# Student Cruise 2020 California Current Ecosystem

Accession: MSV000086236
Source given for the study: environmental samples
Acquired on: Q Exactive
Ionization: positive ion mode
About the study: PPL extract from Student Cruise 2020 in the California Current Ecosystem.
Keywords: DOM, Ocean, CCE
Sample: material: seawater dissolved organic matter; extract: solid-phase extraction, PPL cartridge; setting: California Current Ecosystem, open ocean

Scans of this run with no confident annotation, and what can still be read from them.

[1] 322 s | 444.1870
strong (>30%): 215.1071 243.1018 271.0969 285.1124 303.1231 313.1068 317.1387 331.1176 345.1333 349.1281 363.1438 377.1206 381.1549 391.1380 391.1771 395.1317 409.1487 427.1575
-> C20H30NO10+; most likely C20H26O10 as [M+NH4]+. No structure assigned.

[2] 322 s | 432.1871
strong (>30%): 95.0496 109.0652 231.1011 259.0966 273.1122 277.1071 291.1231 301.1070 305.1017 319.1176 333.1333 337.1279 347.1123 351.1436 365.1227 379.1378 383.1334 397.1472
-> Composition C19H30NO10+; not identified further. This scan alone may not settle the call.

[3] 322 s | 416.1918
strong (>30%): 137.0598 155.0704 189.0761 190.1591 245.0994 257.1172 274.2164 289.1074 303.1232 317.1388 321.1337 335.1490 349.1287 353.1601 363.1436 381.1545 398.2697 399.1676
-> Mass differences fit NH3 to 399.1676. Composition C19H30NO9+; not identified further. Estimated probability 1.00.

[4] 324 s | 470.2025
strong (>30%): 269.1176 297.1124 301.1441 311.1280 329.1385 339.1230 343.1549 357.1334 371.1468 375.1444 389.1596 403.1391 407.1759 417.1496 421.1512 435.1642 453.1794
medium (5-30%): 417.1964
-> Fragment formulas: 421.1512 C21H25O9+, 375.1444 C20H23O7+, 343.1549 C20H23O5+, 301.1441 C18H21O4+. C22H32NO10+; most likely C22H28O10 as [M+NH4]+. No structure assigned.

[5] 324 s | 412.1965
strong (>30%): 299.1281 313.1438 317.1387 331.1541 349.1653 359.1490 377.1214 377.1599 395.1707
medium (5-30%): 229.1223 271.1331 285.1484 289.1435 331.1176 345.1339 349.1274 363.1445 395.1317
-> Mass differences fit NH3 to 395.1707, H2O + NH3 to 377.1599. C20H30NO8+; most likely C20H26O8 as [M+NH4]+. No structure assigned.

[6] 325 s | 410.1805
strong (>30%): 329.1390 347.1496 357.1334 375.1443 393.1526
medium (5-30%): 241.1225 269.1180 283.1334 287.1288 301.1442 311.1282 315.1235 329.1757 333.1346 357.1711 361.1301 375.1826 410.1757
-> Mass differences fit H2O + NH3 to 375.1443. C20H28NO8+; most likely C20H24O8 as [M+NH4]+. No structure assigned. Estimated probability 0.96.

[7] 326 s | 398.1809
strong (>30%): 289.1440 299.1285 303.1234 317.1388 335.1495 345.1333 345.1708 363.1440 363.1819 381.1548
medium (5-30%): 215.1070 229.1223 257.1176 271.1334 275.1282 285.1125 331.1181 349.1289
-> Mass differences fit NH3 to 381.1548, H2O + NH3 to 363.1440. Fragment formulas: 335.1495 C18H23O6+, 317.1388 C18H21O5+, 303.1234 C17H19O5+, 289.1440 C17H21O4+. C19H28NO8+; most likely C19H24O8 as [M+NH4]+. No structure assigned. Estimated probability 0.99.

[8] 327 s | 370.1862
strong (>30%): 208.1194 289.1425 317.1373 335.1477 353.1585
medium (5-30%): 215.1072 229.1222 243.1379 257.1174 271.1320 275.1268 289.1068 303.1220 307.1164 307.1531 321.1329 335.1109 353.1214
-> Ion formula probably C18H28NO7+. This ion alone may not settle the call.

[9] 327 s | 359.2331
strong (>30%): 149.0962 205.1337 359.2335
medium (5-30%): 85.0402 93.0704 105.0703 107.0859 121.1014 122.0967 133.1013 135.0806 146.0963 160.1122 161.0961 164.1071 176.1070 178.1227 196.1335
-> C21H31N2O3+; most likely C21H30N2O3 as [M+H]+. No structure assigned. Estimated probability 0.82.

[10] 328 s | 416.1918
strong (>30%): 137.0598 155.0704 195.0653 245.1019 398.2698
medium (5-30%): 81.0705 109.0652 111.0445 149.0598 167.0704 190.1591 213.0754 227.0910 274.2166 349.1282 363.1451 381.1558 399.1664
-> Mass differences fit NH3 to 399.1664, H2O + NH3 to 381.1558. Composition C19H30NO9+; not identified further. Estimated probability 1.00.

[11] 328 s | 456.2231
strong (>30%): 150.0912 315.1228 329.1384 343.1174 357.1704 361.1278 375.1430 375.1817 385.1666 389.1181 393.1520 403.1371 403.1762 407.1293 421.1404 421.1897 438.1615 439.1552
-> Composition C22H34NO9+; not identified further.

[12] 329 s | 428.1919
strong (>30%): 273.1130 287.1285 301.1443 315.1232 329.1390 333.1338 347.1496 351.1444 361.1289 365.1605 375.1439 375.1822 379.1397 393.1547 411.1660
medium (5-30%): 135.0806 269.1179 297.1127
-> Mass differences fit NH3 to 411.1660. Peaks explained: 365.1605 C19H25O7+, 347.1496 C19H23O6+, 333.1338 C18H21O6+. C20H30NO9+; most likely C20H26O9 as [M+NH4]+. No structure assigned. Estimated probability 0.97.

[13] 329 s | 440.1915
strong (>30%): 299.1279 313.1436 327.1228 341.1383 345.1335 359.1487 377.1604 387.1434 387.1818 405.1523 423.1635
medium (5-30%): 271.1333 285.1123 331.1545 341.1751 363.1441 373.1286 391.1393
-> C21H30NO9+; most likely C21H26O9 as [M+NH4]+. No structure assigned.

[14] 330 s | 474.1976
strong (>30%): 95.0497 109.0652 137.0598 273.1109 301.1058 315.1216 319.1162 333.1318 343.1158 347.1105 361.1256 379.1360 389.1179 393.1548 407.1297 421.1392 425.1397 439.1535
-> Composition C21H32NO11+; not identified further. This scan alone may not settle the call.

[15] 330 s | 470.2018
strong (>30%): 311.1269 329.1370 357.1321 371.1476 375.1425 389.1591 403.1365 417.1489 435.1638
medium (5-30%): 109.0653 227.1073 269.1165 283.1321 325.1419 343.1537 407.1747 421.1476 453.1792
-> By mass alone: 109.0653 C7H9O+.

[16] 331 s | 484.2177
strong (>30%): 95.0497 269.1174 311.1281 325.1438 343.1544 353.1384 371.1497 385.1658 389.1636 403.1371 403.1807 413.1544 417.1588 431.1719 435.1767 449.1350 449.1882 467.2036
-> Composition C23H34NO10+; not identified further.

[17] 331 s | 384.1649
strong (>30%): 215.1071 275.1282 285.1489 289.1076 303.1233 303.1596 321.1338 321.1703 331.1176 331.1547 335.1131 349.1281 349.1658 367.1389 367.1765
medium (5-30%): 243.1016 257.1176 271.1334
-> Mass differences fit NH3 to 367.1389, H2O + NH3 to 349.1281. Main product ions: 321.1338 C17H21O6+, 303.1233 C17H19O5+, 289.1076 C16H17O5+. C18H26NO8+; most likely C18H22O8 as [M+NH4]+. No structure assigned.

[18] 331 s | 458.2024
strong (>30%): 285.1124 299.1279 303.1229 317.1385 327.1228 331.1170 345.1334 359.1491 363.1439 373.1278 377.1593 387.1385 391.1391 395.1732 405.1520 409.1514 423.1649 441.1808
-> C21H32NO10+; most likely C21H28O10 as [M+NH4]+. No structure assigned.

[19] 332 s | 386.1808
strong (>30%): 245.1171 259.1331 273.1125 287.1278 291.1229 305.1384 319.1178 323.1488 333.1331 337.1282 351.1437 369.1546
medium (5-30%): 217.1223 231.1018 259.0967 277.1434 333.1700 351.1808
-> Mass differences fit NH3 to 369.1546. C18H28NO8+; most likely C18H24O8 as [M+NH4]+. No structure assigned.

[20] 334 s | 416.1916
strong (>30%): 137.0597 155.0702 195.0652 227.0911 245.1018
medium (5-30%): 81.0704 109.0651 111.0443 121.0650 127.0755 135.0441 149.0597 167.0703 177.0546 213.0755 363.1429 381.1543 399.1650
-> Peaks explained: 195.0652 C10H11O4+, 155.0702 C8H11O3+, 137.0597 C8H9O2+, 111.0443 C6H7O2+. C19H30NO9+; most likely C19H26O9 as [M+NH4]+. No structure assigned. Estimated probability 0.99.

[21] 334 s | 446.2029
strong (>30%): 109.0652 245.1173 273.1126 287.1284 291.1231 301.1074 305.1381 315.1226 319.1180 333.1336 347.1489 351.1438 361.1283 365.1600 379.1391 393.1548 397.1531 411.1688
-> Assigned ions: 365.1600 C19H25O7+, 319.1180 C17H19O6+, 287.1284 C17H19O4+. C20H32NO10+; most likely C20H28O10 as [M+NH4]+. No structure assigned.

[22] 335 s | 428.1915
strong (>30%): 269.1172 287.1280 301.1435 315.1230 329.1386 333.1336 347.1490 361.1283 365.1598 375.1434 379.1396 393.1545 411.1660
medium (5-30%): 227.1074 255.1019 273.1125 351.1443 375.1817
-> Mass differences fit NH3 to 411.1660. C20H30NO9+; most likely C20H26O9 as [M+NH4]+. No structure assigned.

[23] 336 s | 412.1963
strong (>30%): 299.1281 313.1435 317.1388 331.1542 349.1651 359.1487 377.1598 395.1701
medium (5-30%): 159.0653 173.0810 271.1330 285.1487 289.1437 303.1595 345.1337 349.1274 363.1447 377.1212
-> Mass differences fit NH3 to 395.1701, H2O + NH3 to 377.1598. Peaks explained: 349.1651 C19H25O6+, 317.1388 C18H21O5+. C20H30NO8+; most likely C20H26O8 as [M+NH4]+. No structure assigned.

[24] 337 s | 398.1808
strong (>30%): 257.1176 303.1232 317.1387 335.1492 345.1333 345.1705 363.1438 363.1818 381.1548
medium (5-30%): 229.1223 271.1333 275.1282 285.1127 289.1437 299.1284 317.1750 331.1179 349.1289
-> Mass differences fit NH3 to 381.1548. C19H28NO8+; most likely C19H24O8 as [M+NH4]+. No structure assigned.

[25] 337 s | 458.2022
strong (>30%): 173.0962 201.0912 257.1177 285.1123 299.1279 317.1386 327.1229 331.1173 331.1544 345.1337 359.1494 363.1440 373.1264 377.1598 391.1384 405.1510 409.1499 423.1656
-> Mass differences fit H2O + NH3 to 423.1656. C21H32NO10+; most likely C21H28O10 as [M+NH4]+. No structure assigned.
